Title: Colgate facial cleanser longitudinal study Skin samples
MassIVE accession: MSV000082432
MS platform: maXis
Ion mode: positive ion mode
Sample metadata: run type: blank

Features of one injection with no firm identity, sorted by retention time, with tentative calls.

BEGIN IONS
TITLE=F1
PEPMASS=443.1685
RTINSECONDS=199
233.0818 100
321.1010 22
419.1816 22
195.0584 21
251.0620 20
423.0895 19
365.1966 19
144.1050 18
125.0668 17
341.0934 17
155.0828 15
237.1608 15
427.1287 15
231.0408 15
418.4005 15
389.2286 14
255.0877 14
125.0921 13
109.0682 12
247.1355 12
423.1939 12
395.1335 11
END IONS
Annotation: Ion formula probably C22H28NaO8+. This scan alone may not settle the call. Much of the strong signal is not assigned to this ion.

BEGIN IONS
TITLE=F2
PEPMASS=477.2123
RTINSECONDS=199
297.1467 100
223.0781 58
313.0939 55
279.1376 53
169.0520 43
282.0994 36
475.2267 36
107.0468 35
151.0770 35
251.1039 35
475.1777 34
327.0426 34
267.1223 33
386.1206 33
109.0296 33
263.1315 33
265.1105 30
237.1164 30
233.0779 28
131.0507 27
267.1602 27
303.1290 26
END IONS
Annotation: Composition C25H33O9+; not identified further. This scan alone may not settle the call. Much of the strong signal is not assigned to this ion.

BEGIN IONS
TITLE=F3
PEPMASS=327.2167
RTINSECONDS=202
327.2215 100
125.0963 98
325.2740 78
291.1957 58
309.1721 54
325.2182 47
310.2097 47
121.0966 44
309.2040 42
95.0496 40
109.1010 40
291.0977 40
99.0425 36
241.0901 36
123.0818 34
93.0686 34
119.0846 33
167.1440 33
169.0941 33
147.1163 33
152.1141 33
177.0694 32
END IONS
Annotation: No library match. No formula scored well. Neutral losses: 2 H2O to 291.1957. Low-mass fragments fit 167.1440 C11H19O+, 147.1163 C11H15+, 109.1010 C8H13+.

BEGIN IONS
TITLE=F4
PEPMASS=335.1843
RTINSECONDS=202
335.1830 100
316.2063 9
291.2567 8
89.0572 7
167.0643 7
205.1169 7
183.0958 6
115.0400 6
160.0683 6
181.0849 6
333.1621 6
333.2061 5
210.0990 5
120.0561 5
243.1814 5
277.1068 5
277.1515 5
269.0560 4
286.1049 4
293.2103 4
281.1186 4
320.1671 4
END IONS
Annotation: Ion formula probably C19H27O5+. This scan alone may not settle the call.

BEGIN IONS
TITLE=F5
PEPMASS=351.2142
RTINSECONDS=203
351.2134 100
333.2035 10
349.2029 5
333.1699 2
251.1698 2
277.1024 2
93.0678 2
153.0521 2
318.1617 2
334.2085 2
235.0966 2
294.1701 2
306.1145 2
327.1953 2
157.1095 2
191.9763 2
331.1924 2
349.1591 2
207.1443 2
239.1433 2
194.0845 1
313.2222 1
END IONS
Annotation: Ion formula probably C20H31O5+. This scan alone may not settle the call.

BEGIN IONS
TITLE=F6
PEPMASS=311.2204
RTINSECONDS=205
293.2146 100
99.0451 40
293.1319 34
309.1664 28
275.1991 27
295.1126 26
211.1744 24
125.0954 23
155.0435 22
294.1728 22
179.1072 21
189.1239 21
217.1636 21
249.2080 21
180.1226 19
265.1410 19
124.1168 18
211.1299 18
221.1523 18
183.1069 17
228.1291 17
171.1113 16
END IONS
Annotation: Ion formula probably C18H31O4+. Much of the strong signal is not assigned to this ion.

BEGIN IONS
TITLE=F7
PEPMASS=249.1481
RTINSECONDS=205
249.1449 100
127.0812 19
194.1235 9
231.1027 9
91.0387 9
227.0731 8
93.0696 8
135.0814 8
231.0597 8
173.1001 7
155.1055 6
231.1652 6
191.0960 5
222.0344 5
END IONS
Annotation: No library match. No formula scored well. Low-mass fragments fit 135.0814 C9H11O+, 93.0696 C7H9+, 91.0387 C3H7O3+.

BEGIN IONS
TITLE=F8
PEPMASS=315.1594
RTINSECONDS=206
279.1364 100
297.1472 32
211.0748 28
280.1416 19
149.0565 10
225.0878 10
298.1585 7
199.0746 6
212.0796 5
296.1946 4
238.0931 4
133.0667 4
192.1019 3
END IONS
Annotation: Ion C19H23O4+, likely [M+H]+ of C19H22O4; structure open. This scan alone may not settle the call.
Fragment ions: 199.0746 C13H11O2+; 211.0748 C14H11O2+; 279.1364 C19H19O2+; 297.1472 C19H21O3+

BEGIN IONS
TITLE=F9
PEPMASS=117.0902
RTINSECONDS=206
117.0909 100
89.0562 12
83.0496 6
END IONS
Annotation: Ion C6H13O2+, likely [M+H]+ of C6H12O2; structure open.

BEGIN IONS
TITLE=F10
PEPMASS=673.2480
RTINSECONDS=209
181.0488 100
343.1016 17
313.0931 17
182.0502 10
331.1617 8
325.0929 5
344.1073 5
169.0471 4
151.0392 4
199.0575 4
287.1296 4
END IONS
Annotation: Ion formula probably C34H41O14+. Likely class: Tannins.
Fragment ions: 151.0392 C8H7O3+; 181.0488 C9H9O4+; 313.0931 C14H17O8+; 325.0929 C15H17O8+; 331.1617 C12H27O10+; 343.1016 C15H19O9+

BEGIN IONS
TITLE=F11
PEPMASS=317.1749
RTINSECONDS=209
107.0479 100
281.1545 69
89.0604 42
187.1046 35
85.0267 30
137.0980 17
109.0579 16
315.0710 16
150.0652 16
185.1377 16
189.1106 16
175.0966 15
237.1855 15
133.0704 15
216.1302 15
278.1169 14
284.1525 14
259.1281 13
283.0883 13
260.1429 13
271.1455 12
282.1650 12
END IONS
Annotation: Ion C19H25O4+, likely [M+H]+ of C19H24O4; structure open.

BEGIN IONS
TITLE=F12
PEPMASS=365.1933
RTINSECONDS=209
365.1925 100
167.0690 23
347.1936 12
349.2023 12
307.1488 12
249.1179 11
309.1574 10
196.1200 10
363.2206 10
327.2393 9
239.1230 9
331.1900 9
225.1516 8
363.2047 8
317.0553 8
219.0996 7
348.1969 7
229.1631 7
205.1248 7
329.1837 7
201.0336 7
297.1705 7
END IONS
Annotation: Ion formula probably C20H29O6+. This scan alone may not settle the call.

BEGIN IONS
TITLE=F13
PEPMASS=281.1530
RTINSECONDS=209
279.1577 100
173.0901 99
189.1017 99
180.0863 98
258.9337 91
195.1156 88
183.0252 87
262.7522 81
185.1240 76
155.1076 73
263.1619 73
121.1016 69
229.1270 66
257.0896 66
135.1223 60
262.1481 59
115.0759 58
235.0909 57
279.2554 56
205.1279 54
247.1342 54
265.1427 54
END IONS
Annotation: Ion formula probably C19H21O2+. This scan alone may not settle the call. Much of the strong signal is not assigned to this ion.

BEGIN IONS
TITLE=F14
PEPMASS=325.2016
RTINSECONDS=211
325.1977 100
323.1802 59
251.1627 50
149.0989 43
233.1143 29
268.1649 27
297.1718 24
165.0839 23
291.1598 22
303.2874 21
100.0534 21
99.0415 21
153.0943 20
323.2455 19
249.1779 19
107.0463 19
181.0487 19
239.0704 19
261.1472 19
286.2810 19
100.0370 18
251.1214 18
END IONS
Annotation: Ion formula probably C18H29O5+. This scan alone may not settle the call. Much of the strong signal is not assigned to this ion.

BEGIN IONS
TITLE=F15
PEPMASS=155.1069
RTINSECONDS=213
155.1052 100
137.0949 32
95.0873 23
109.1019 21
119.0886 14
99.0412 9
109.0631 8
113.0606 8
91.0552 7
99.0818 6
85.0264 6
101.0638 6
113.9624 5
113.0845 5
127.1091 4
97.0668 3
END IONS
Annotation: Composition C9H15O2+; not identified further. This scan alone may not settle the call.

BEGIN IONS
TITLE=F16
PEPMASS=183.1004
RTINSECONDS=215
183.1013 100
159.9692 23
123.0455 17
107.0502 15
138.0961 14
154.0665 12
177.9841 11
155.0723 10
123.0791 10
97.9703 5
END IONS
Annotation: Ion formula probably C10H15O3+.

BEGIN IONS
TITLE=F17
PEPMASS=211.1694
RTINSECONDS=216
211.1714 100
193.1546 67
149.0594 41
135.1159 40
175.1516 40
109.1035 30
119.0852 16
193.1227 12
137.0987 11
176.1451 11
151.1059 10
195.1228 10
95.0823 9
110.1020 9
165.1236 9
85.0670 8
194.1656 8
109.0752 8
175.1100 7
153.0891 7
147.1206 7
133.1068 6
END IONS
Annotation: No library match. No formula scored well.

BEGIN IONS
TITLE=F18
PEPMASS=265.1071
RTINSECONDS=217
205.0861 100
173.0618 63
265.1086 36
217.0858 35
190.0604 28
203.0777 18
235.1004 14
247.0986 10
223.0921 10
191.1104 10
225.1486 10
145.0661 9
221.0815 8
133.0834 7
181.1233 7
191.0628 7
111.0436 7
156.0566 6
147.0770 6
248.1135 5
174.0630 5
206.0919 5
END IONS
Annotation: Composition C14H17O5+; not identified further. This scan alone may not settle the call.
Fragment ions: 111.0436 C6H7O2+; 181.1233 C11H17O2+; 205.0861 C12H13O3+; 217.0858 C13H13O3+; 221.0815 C12H13O4+; 265.1086 C14H17O5+ (precursor)

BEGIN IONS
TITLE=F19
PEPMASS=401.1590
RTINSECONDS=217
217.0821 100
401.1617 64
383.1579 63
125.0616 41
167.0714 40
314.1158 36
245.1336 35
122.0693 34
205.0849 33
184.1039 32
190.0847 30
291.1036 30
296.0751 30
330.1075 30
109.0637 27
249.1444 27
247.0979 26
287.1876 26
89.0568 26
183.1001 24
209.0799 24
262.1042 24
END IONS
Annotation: Ion formula probably C22H25O7+. Much of the strong signal is not assigned to this ion.

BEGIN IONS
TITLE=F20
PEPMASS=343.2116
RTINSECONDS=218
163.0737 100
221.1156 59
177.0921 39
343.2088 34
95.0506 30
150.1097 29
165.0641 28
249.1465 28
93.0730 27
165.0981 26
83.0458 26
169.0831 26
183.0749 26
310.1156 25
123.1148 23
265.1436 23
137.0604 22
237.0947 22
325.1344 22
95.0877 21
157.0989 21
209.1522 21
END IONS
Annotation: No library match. No formula scored well.

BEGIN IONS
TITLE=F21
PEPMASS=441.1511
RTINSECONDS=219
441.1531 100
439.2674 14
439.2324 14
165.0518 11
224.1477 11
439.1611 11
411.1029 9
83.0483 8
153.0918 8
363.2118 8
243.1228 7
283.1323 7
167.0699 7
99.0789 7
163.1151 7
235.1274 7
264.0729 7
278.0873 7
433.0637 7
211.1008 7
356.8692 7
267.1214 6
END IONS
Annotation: Ion formula probably C22H26NaO8+. This scan alone may not settle the call.

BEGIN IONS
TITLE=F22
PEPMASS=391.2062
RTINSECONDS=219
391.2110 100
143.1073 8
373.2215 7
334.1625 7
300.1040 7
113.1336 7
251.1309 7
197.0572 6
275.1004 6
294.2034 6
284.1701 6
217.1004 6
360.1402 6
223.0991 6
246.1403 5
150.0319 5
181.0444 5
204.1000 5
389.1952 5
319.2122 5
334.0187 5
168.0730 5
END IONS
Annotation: Ion formula probably C20H32NaO6+. This scan alone may not settle the call.
